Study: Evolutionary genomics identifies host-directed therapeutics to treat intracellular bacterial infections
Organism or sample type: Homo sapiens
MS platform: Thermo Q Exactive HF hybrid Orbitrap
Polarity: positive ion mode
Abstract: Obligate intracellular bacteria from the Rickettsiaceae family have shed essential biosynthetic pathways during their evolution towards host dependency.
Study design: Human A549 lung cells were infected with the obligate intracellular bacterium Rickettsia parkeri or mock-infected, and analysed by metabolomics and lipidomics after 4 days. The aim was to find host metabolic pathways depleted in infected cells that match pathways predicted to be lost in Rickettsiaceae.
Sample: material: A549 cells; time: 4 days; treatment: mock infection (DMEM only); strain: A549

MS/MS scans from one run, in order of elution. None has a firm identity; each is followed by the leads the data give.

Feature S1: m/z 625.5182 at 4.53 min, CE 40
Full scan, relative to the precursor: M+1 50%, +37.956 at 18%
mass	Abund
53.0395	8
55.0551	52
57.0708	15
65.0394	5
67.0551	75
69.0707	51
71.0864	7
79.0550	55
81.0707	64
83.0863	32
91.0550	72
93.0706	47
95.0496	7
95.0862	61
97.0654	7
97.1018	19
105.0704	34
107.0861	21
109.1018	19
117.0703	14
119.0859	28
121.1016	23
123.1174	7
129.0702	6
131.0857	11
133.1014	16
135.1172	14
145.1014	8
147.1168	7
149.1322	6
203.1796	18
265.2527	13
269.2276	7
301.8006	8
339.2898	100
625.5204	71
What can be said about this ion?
Ion formula C41H69O4+; adduct and structure open. Confidence 0.99.
Peak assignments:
- 53.0395: C4H5+
- 55.0551: C4H7+
- 57.0708: C4H9+
- 65.0394: C5H5+
- 67.0551: C5H7+
- 69.0707: C5H9+
- 71.0864: C5H11+
- 79.0550: C6H7+
- 81.0707: C6H9+
- 83.0863: C6H11+
- 91.0550: C7H7+
- 93.0706: C7H9+
- 95.0496: C6H7O+
- 95.0862: C7H11+
- 97.0654: C6H9O+
- 97.1018: C7H13+
- 105.0704: C8H9+
- 107.0861: C8H11+
- 109.1018: C8H13+
- 117.0703: C9H9+
- 119.0859: C9H11+
- 121.1016: C9H13+
- 123.1174: C9H15+
- 129.0702: C10H9+
- 131.0857: C10H11+
- 133.1014: C10H13+
- 135.1172: C10H15+
- 145.1014: C11H13+
- 147.1168: C11H15+
- 269.2276: C20H29+
- 625.5204: precursor

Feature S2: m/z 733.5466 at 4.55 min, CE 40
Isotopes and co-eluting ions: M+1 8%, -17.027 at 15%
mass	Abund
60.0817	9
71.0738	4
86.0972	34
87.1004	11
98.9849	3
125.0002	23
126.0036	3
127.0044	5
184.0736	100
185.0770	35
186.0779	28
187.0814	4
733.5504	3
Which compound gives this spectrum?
Ion formula probably C39H78N2O8P+. This ion alone may not settle the call. Confidence 0.58.
Peak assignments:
- 60.0817: C3H10N+
- 86.0972: C5H12N+
- 125.0002: C2H6O4P+
- 184.0736: C5H15NO4P+
- 733.5504: precursor

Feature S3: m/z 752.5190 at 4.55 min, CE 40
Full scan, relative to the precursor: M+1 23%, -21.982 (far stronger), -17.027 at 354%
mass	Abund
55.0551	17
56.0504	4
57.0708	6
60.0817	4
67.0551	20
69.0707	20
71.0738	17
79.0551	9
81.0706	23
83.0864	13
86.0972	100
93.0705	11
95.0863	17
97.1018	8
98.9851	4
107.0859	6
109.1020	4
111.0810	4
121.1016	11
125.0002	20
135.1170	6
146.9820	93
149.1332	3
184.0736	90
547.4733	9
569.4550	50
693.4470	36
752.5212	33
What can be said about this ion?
Ion formula probably C40H76NNaO8P+. Likely class: Glycerophospholipids. Confidence 0.82.
Peak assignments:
- 55.0551: C4H7+
- 56.0504: C3H6N+
- 57.0708: C4H9+
- 67.0551: C5H7+
- 69.0707: C5H9+
- 79.0551: C6H7+
- 81.0706: C6H9+
- 83.0864: C6H11+
- 86.0972: C5H12N+
- 93.0705: C7H9+
- 95.0863: C7H11+
- 97.1018: C7H13+
- 107.0859: C8H11+
- 121.1016: C9H13+
- 135.1170: C10H15+
- 146.9820: C2H5NaO4P+
- 547.4733: C33H64NaO4+
- 752.5212: precursor

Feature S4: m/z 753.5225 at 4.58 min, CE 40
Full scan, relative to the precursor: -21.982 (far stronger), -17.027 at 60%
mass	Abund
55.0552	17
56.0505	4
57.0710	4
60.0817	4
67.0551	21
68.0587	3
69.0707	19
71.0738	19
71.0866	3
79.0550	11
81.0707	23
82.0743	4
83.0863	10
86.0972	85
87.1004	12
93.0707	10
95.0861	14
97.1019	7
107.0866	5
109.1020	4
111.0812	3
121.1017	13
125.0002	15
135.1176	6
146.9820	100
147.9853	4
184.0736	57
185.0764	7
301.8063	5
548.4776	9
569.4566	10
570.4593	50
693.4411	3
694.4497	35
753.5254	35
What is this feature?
Probably PC 32:2, C40H76NO8P, as [M+Na]+. The selected precursor is its M+1 isotope peak. Confidence 0.77.

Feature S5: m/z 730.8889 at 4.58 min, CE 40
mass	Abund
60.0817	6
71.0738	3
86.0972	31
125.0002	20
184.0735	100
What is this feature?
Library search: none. Formula: undetermined. Small ions: 86.0972 C5H12N+, 60.0817 C3H10N+. The spectrum may be mixed.

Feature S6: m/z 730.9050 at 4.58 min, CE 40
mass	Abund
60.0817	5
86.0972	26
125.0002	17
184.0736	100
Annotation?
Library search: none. Formula: undetermined. Small ions: 86.0972 C5H12N+, 60.0817 C3H10N+. The spectrum may be mixed.

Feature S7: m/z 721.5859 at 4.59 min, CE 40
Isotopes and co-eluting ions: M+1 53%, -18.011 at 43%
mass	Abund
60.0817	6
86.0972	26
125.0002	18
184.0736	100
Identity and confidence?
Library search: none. Formula candidates: C39H82N2O7P+ (96% of fragment height). If right, neutral C39H81N2O7P, [M+H]+. If C39H82N2O7P+: fragments: 184.0736 C5H15NO4P+, 125.0002 C2H6O4P+, 86.0972 C5H12N+, 60.0817 C3H10N+.

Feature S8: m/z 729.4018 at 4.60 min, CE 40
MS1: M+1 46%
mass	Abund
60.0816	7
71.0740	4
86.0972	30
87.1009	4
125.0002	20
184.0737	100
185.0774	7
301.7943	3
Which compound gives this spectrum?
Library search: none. Formula: undetermined. Small ions: 86.0972 C5H12N+, 60.0816 C3H10N+.

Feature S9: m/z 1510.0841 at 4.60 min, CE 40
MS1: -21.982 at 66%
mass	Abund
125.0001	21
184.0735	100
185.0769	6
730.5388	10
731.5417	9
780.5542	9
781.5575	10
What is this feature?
Ion formula probably C82H156N2NaO16P2+.

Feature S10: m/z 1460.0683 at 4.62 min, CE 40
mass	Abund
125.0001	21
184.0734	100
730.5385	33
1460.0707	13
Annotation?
Tentatively the lipid PC 32:2 (C40H76NO8P, [2M+H]+). This ion alone may not settle the call. Confidence 0.70.
Peak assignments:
- 125.0001: C2H6O4P+
- 184.0734: C5H15NO4P+
- 1460.0707: precursor

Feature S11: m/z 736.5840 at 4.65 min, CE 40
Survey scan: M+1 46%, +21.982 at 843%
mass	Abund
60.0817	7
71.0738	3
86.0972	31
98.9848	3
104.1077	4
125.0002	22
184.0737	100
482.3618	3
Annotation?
Tentatively the lipid PC O-32:0;O (C40H82NO8P, [M+H]+). Confidence 0.66.
Peak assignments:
- 60.0817: C3H10N+
- 86.0972: C5H12N+
- 104.1077: C5H14NO+
- 125.0002: C2H6O4P+
- 184.0737: C5H15NO4P+

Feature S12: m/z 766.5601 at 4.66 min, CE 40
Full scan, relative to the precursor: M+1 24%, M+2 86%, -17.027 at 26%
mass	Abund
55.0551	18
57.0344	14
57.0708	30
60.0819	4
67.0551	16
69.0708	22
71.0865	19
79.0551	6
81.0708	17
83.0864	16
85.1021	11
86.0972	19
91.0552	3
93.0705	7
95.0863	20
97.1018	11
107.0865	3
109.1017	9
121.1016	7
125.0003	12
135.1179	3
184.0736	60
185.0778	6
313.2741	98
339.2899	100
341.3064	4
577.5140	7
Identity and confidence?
Ion formula probably C40H81NO10P+. Confidence 0.66.
Peak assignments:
- 55.0551: C4H7+
- 57.0344: C3H5O+
- 57.0708: C4H9+
- 67.0551: C5H7+
- 69.0708: C5H9+
- 71.0865: C5H11+
- 79.0551: C6H7+
- 81.0708: C6H9+
- 83.0864: C6H11+
- 85.1021: C6H13+
- 93.0705: C7H9+
- 95.0863: C7H11+
- 97.1018: C7H13+
- 109.1017: C8H13+
- 121.1016: C9H13+
- 125.0003: C2H6O4P+
- 184.0736: C5H15NO4P+
- 341.3064: C21H41O3+

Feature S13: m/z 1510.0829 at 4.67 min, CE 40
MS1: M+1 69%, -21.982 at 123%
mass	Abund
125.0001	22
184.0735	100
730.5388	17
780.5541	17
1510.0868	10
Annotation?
Ion formula probably C82H156N2NaO16P2+.

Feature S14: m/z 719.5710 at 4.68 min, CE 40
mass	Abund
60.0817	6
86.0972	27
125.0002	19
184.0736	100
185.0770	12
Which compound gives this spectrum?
Ion C39H80N2O7P+, likely [M+H]+ of C39H79N2O7P; structure open. Confidence 0.87. The spectrum may be mixed.
Peak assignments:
- 60.0817: C3H10N+
- 86.0972: C5H12N+
- 125.0002: C2H6O4P+
- 184.0736: C5H15NO4P+

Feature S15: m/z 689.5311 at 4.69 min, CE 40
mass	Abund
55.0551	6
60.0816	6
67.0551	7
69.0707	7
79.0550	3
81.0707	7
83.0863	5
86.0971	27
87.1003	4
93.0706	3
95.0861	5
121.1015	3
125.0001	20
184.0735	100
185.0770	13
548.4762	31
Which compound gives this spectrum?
Probably PC O-30:2, C38H74NO7P, as [M+H]+. The selected precursor is its M+1 isotope peak. Confidence 0.87. The spectrum may be mixed.

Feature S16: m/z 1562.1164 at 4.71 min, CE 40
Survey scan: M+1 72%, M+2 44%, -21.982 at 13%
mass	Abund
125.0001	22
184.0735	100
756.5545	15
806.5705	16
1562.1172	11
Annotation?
Ion formula probably C86H160N2NaO16P2+.
